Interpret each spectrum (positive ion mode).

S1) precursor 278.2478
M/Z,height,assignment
67.0550,65,C5H7+
79.0549,20,C6H7+
81.0705,97,C6H9+
93.0704,21,C7H9+
95.0861,100,C7H11+
107.0860,22,C8H11+
109.1015,58,C8H13+
121.1014,28,C9H13+
123.1170,37,C9H15+
135.1169,20,C10H15+
137.1323,19,C10H17+
145.1014,18,C11H13+
149.1326,27,C11H17+
163.1482,27,C12H19+
173.1324,18,
243.2117,55,C18H27+ (loss of H2O + NH3)
261.2213,98,C18H29O+ (loss of NH3)
278.2476,65,C18H32NO+ precursor
Result: Likely the lipid FA 18:3 amide (C18H31NO, [M+H]+). (p = 0.72).

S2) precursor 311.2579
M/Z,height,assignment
55.0552,40,C4H7+
57.0344,22,C3H5O+
57.0708,21,C4H9+
67.0549,8,C5H7+
69.0707,53,C5H9+
71.0863,14,C5H11+
79.0550,6,C6H7+
81.0705,13,C6H9+
83.0862,48,C6H11+
85.1018,5,C6H13+
93.0702,7,C7H9+
95.0861,8,C7H11+
97.0654,5,C6H9O+
97.1018,36,C7H13+
111.1173,6,C8H15+
121.1015,11,C9H13+
135.1171,4,C10H15+
311.2581,100,C19H35O3+ precursor
Result: C19H35O3+; most likely C19H36O4 as [M+H-H2O]+. No structure assigned. Likely class: Glycerolipids. (p = 0.86).

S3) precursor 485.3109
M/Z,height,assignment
57.0708,100,C4H9+
71.0864,17,C5H11+
81.0342,7,C5H5O+
81.0708,10,C6H9+
85.0654,62,C5H9O+
85.1019,9,C6H13+
95.0862,14,C7H11+
99.0448,2,
109.0291,10,C6H5O2+
127.0392,46,C6H7O3+
155.1433,20,C10H19O+
211.0968,2,
276.8859,2,
313.1646,16,C16H25O6+
383.2440,7,C21H35O6+
401.9472,2,
Result: Ion formula probably C26H45O8+. (p = 0.88).

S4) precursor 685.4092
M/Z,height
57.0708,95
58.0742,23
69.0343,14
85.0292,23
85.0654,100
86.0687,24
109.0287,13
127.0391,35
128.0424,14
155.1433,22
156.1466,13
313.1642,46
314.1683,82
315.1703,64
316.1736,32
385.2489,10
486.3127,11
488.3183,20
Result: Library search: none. No confident formula. Low-mass fragments fit 155.1433 C10H19O+, 127.0391 C6H7O3+, 109.0287 C6H5O2+, 85.0654 C5H9O+.

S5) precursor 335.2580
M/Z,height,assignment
55.0550,5,C4H7+
57.0344,7,C3H5O+
67.0551,24,C5H7+
69.0706,7,C5H9+
79.0550,10,C6H7+
81.0705,27,C6H9+
83.0861,3,C6H11+
91.0550,6,C7H7+
93.0705,16,C7H9+
95.0861,22,C7H11+
105.0702,4,C8H9+
107.0859,8,C8H11+
109.1017,10,C8H13+
119.0857,4,C9H11+
121.1015,8,C9H13+
133.1009,3,C10H13+
135.1167,6,C10H15+
335.2580,100,C21H35O3+ precursor
Result: Tentatively the lipid MG 18:3 (C21H36O4, [M+H-H2O]+). (p = 0.59).

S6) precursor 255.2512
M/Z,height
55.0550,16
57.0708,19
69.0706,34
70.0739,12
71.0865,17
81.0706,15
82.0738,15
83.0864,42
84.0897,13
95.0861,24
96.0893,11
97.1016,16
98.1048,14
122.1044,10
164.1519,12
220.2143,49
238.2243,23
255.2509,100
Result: The ion is C16H32NO+. The selected precursor is its M+1 isotope peak.

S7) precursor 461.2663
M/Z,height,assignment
51.0705,11,
67.0551,14,C5H7+
79.0548,13,C6H7+
81.0704,22,C6H9+
93.0701,12,C7H9+
95.0859,18,C7H11+
98.9846,48,H4O4P+
107.0855,19,C8H11+
121.1023,11,C9H13+
127.0156,18,C2H8O4P+
135.1168,12,C10H15+
155.0106,51,C3H8O5P+
183.0415,100,C5H12O5P+
208.0345,11,
226.2085,11,
261.2217,23,C18H29O+
335.2580,64,
370.0499,12,
Result: [M+H]+ of C23H41O7P; a weak lead is CCC=CCC=CCC=CCCCCCCCC(=O)OCC(O)COP(=O)(O)OCC or something close to it. Likely class: Glycerophospholipids. (p = 0.51).
Structure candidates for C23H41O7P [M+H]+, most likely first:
CCC=CCC=CCC=CCCCCCCCC(=O)OCC(O)COP(=O)(O)OCC: 0.51
CCC=CCC=CCC=CCCCCCCCC(=O)OC(CO)COP(=O)(O)OCC (in silico): 0.03
not listed: 0.46

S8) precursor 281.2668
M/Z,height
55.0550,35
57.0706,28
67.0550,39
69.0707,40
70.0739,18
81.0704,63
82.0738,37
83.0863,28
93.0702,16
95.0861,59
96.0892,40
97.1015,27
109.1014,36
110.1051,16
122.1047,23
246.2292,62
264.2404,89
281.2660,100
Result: The ion is C18H34NO+. Likely class: Fatty Acyls. The selected precursor is its M+1 isotope peak. (p = 0.98).

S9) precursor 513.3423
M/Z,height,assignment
57.0708,100,C4H9+
67.0550,4,
71.0863,9,C5H11+
81.0341,8,C5H5O+
81.0705,3,
83.0862,5,C6H11+
85.0655,67,C5H9O+
85.1018,4,
95.0861,11,C7H11+
97.0289,2,
99.0445,2,
109.0288,8,C6H5O2+
109.1018,8,C8H13+
127.0392,46,C6H7O3+
183.1747,16,C12H23O+
211.0970,4,
313.1649,20,C16H25O6+
411.2764,7,C23H39O6+
Result: Ion formula probably C28H49O8+. (p = 0.83).

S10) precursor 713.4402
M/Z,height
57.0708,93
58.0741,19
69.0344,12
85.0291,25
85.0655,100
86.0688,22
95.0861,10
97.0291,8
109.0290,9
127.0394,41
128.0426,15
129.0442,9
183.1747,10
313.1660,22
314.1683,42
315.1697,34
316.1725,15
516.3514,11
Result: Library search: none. No confident formula. Low-mass fragments fit 127.0394 C6H7O3+, 109.0290 C6H5O2+, 97.0291 C5H5O2+, 95.0861 C7H11+, 85.0655 C5H9O+, 85.0291 C4H5O2+.

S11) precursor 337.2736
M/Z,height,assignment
55.0551,15,C4H7+
57.0344,9,C3H5O+
67.0551,28,C5H7+
69.0707,18,C5H9+
79.0549,6,C6H7+
81.0705,31,C6H9+
83.0861,8,C6H11+
91.0548,5,C7H7+
93.0704,8,C7H9+
95.0861,27,C7H11+
97.1017,7,C7H13+
107.0859,6,C8H11+
109.1015,10,C8H13+
119.0860,4,C9H11+
121.1014,4,C9H13+
123.1169,4,C9H15+
133.1015,4,C10H13+
337.2738,100,C21H37O3+ precursor
Result: Likely the lipid MG 18:2 (C21H38O4, [M+H-H2O]+). (p = 0.70).

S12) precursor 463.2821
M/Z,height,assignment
55.0550,9,C4H7+
57.0344,6,C3H5O+
67.0551,14,C5H7+
69.0706,10,C5H9+
79.0548,6,C6H7+
81.0706,21,C6H9+
83.0862,6,C6H11+
93.0703,5,C7H9+
95.0861,18,C7H11+
97.1016,5,C7H13+
98.9847,20,H4O4P+
109.1017,11,C8H13+
119.0860,4,C9H11+
127.0155,8,C2H8O4P+
155.0105,11,C3H8O5P+
183.0421,21,C5H12O5P+
263.2373,4,C18H31O+
337.2737,100,
Result: The ion is C23H44O7P+. Likely class: Glycerophospholipids. (p = 0.94).

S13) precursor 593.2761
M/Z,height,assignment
65.9169,2,
65.9200,4,
188.2081,2,
208.1745,2,
221.8992,2,
433.2406,3,C29H29N4+
460.2253,7,C27H30N3O4+
461.2342,5,
473.2369,2,C33H31NO2+•
474.2843,2,
533.2563,13,C33H33N4O3+ (loss of C2H4O2)
582.6619,2,
588.9238,2,
593.2759,100,C35H37N4O5+ precursor
Result: Ion formula probably C35H37N4O5+. Likely class: Tetrapyrroles and derivatives. (p = 0.76).

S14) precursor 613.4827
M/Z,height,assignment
67.0550,27,C5H7+
81.0704,35,C6H9+
93.0704,27,C7H9+
95.0861,41,C7H11+
105.0704,17,C8H9+
109.1015,21,C8H13+
119.0860,12,C9H11+
121.1015,18,C9H13+
133.1012,23,C10H13+
135.1168,22,C10H15+
145.1013,24,C11H13+
147.1170,17,C11H15+
159.1167,22,C12H15+
173.1328,11,C13H17+
261.2212,20,C18H29O+
335.2580,16,
337.2715,9,
613.4814,100,C39H65O5+ precursor
Result: Ion formula probably C39H65O5+.
